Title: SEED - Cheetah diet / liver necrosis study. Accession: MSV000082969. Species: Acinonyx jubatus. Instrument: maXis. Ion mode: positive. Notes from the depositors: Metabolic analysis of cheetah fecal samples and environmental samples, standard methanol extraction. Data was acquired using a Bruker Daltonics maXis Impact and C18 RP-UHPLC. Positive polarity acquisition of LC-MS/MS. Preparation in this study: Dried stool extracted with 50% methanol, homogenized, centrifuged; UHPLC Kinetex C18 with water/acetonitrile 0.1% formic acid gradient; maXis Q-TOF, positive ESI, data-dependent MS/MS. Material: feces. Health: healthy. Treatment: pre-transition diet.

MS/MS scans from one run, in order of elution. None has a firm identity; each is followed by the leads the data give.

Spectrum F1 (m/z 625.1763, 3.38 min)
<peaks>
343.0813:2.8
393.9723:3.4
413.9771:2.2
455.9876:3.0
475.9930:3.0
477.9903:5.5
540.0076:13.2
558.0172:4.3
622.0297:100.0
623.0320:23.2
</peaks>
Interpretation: The ion is C28H33O16+. Some main peaks are unassigned, so the spectrum may be mixed.

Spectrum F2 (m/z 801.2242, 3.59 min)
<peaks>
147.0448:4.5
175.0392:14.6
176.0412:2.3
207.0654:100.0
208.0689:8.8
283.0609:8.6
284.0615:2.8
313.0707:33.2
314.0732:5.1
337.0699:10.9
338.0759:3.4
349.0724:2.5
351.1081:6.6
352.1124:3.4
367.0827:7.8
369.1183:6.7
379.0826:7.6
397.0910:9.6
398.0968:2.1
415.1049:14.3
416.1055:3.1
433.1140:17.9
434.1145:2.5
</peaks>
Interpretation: [M+H]+ of C38H40O19; a weak lead is 6'''-O-Sinapoylsaponarin, COc1cc(C=CC(=O)OCC2OC(Oc3cc4oc(-c5ccc(O)cc5)cc(=O)c4c(O)c3C3OC(CO)C(O)C(O)C3O)C(O)C(O)C2O)cc(OC)c1O or something close to it. Likely class: Flavonoids. Confidence 0.52.
Peaks:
- 147.0448 = C9H7O2+
- 175.0392 = C10H7O3+
- 207.0654 = C11H11O4+
- 283.0609 = C16H11O5+
- 313.0707 = C17H13O6+
- 351.1081 = C17H19O8+
- 367.0827 = C20H15O7+
- 369.1183 = C17H21O9+
- 379.0826 = C21H15O7+
- 415.1049 = C21H19O9+
- 433.1140 = C21H21O10+
Candidates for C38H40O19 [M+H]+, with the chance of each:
- 14% 6'''-O-Sinapoylsaponarin, COc1cc(C=CC(=O)OCC2OC(Oc3cc4oc(-c5ccc(O)cc5)cc(=O)c4c(O)c3C3OC(CO)C(O)C(O)C3O)C(O)C(O)C2O)cc(OC)c1O
- 9% 2''-O-(6-sinapoylglucosyl)isovitexin, COc1cc(C=CC(=O)OCC2OC(OC3C(c4c(O)cc5oc(-c6ccc(O)cc6)cc(=O)c5c4O)OC(CO)C(O)C3O)C(O)C(O)C2O)cc(OC)c1O
- 77% not listed

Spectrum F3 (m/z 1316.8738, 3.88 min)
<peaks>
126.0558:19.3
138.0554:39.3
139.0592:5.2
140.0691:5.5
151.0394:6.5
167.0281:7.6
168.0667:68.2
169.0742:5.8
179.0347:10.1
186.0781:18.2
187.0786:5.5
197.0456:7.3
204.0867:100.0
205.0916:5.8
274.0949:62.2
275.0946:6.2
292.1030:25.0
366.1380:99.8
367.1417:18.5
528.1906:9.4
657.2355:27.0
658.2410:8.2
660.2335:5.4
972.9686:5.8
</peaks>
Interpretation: Fragments with one fitting formula: 168.0667 C8H10NO3+, 138.0554 C7H8NO2+, 126.0558 C6H8NO2+.

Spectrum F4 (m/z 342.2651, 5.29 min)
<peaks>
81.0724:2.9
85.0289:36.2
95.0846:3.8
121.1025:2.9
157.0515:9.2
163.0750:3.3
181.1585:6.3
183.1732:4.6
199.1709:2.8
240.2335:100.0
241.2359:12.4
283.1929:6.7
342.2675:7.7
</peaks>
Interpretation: The ion is C19H36NO4+. Likely class: Fatty Acyls. A better scan would help confirm this. Confidence 0.95.
Peaks:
- 85.0289 = C4H5O2+
- 181.1585 = C12H21O+
- 240.2335 = C15H30NO+
- 342.2675 = precursor
